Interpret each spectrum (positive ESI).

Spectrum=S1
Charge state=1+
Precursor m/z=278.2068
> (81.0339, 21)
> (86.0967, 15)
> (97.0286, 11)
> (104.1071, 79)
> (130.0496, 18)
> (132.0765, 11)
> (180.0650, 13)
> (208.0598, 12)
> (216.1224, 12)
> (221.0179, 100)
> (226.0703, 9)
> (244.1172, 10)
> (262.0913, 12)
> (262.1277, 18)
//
Best ion formula, uncertain: C12H28N3O4+. This ion alone may not settle the call. Some main peaks are unassigned, so the spectrum may be mixed. RT = 0.2 min

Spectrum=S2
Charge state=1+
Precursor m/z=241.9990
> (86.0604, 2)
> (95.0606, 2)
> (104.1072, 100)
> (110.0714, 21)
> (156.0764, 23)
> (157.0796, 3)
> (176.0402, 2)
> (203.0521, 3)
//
Likely inorganic or metal-containing ion. A better scan would help confirm this. RT = 0.2 min

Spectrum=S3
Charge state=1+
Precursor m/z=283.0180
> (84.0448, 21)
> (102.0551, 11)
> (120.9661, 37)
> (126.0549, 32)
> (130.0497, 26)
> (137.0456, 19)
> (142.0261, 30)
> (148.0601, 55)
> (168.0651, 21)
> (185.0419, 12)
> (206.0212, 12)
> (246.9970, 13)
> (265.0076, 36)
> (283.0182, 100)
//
C6H13NaO9P+; most likely C6H13O9P as [M+Na]+. No structure assigned. Some main peaks are unassigned, so the spectrum may be mixed. RT = 0.3 min

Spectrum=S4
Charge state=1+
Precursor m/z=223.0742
> (56.0501, 6) [C3H6N+ (loss of C4H9NO4S)]
> (69.0341, 8) [C4H5O+ (loss of C3H10N2O3S)]
> (81.0339, 4) [C5H5O+ (loss of C2H10N2O3S)]
> (88.0219, 36) [C3H6NS+ (loss of C4H9NO4)]
> (98.9844, 7)
> (103.0392, 6) [C4H7O3+ (loss of C3H8N2OS)]
> (109.0285, 22) [C6H5O2+ (loss of CH10N2O2S)]
> (127.0388, 36) [C6H7O3+ (loss of CH8N2OS)]
> (134.0268, 100) [C4H8NO2S+ (loss of C3H7NO2)]
> (135.0302, 4)
> (142.0318, 4) [C6H8NOS+ (loss of CH7NO3)]
> (155.9743, 5)
> (172.9522, 7)
> (223.0739, 9) [C7H15N2O4S+ (precursor)]
//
Likely Cystathionine, NC(CCSCC(N)C(=O)O)C(=O)O (C7H14N2O4S, [M+H]+). Likely class: Carboxylic acids and derivatives. RT = 0.3 min.
Structure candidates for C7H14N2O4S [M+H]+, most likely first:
- Cystathionine, NC(CCSCC(N)C(=O)O)C(=O)O, p=0.82
- not listed, p=0.18

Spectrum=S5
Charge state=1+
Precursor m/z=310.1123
> (60.0451, 26) [C2H6NO+]
> (84.0448, 32) [C4H6NO+]
> (97.0287, 25) [C5H5O2+]
> (112.0394, 25) [C5H6NO2+ (loss of C6H14O7)]
> (121.0284, 88) [C7H5O2+ (loss of C4H15NO7)]
> (130.0497, 46) [C5H8NO3+ (loss of C6H12O6)]
> (148.0601, 22) [C5H10NO4+ (loss of C6H10O5)]
> (167.0335, 67) [C8H7O4+ (loss of C3H13NO5)]
> (179.0335, 28) [C9H7O4+ (loss of C2H13NO5)]
> (197.0440, 45) [C9H9O5+ (loss of C2H11NO4)]
> (208.0599, 24) [C10H10NO4+ (loss of CH10O5)]
> (226.0705, 37) [C10H12NO5+ (loss of CH8O4)]
> (274.0914, 100)
> (292.1019, 74)
//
[M+H]+ of C11H19NO9; best candidate, uncertain: N-acetylneuraminate, CC(=O)NC1C(O)CC(O)(C(=O)O)OC1C(O)C(O)CO. Likely class: Organooxygen compounds. RT = 0.3 min.
Structure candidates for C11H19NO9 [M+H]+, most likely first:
- N-acetylneuraminate, CC(=O)NC1C(O)CC(O)(C(=O)O)OC1C(O)C(O)CO, p=0.62
- Aceneuramic acid, CC(=O)NC(C(O)CC(=O)C(=O)O)C(O)C(O)C(O)CO, p=0.08
- CC(=O)NC(C(O)C(O)CO)C1OC(O)(C(=O)O)CC1O, p=0.04
- CC(=O)NC1C(O)CC2(OC1C(O)C(O)CO)OC2(O)O, p=0.03
- not listed, p=0.23

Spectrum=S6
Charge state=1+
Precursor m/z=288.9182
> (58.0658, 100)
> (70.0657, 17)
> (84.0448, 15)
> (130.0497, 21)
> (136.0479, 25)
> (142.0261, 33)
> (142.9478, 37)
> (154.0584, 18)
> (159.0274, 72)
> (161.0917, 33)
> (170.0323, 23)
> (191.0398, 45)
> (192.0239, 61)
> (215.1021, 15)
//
Likely inorganic or metal-containing ion. A better scan would help confirm this. RT = 0.2 min

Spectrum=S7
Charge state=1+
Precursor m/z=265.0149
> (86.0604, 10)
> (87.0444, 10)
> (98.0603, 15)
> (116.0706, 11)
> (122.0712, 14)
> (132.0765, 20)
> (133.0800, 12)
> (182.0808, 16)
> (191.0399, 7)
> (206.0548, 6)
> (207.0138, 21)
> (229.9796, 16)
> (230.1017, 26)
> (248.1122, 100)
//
Mass differences fit H2O + NH3 to 229.9796. RT = 0.2 min

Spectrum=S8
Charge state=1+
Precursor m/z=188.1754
> (60.0814, 8) [C3H10N+ (loss of C6H12N2O)]
> (70.0657, 11) [C4H8N+ (loss of C5H14N2O)]
> (72.0813, 100) [C4H10N+ from *CCCCN]
> (73.0846, 6)
> (84.0812, 24) [C5H10N+ (loss of C4H12N2O)]
> (100.0759, 84) [C5H10NO+ from *CCCNC(C)=O]
> (114.0914, 9) [C6H12NO+ (loss of C3H10N2)]
> (116.0706, 8)
> (117.1022, 13) [C5H13N2O+ from *NCCCNC(C)=O]
> (119.0301, 6)
> (130.0861, 19)
> (147.0248, 20)
> (171.1488, 42) [C9H19N2O+ (loss of NH3)]
> (188.1753, 36) [C9H22N3O+ (precursor)]
//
Likely N1-Acetylspermidine, CC(=O)NCCCNCCCCN (C9H21N3O, [M+H]+). Likely class: Carboximidic acids and derivatives. RT = 0.2 min.
Structure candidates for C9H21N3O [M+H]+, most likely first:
- N1-Acetylspermidine, CC(=O)NCCCNCCCCN, p=0.78
- N8-Acetylspermidine, CC(=O)NCCCCNCCCN, p=0.03
- not listed, p=0.19

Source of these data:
Organism or sample type: Homo sapiens
Acquired on: Q Exactive
Study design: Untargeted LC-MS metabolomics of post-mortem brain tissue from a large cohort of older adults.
Material: brain tissue
Project: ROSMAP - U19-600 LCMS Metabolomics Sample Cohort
